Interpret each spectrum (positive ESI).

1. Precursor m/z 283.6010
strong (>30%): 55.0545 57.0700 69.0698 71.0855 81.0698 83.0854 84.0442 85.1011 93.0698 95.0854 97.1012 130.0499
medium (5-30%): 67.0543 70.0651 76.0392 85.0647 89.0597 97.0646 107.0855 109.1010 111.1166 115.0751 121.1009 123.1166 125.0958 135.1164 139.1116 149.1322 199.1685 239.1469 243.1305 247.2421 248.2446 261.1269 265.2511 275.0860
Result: By mass alone: 83.0854 C6H11+, 81.0698 C6H9+, 76.0392 C2H6NO2+, 71.0855 C5H11+, 69.0698 C5H9+, 67.0543 C5H7+, 57.0700 C4H9+, 55.0545 C4H7+. tR 2.9 min.

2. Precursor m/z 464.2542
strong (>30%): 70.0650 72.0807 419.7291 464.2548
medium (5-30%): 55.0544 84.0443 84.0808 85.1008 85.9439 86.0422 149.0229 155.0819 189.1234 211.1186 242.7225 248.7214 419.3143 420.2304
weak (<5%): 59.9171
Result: By mass alone: 85.1008 C6H13+, 84.0808 C5H10N+, 84.0443 C4H6NO+, 72.0807 C4H10N+, 70.0650 C4H8N+, 55.0544 C4H7+. Often a marker: 70.0650 (proline immonium); isomers are possible. tR 3.1 min.

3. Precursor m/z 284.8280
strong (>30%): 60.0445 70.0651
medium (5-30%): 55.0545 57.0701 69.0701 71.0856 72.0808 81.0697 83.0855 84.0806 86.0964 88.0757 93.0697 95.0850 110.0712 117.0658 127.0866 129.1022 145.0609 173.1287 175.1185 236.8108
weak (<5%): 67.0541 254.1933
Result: By mass alone: 81.0697 C6H9+, 72.0808 C4H10N+, 71.0856 C5H11+, 70.0651 C4H8N+, 69.0701 C5H9+, 60.0445 C2H6NO+, 57.0701 C4H9+, 55.0545 C4H7+. Often a marker: 70.0651 (proline immonium); isomers are possible. tR 3.2 min.

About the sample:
Sample origin: Mus musculus
MS platform: Q Exactive
Title: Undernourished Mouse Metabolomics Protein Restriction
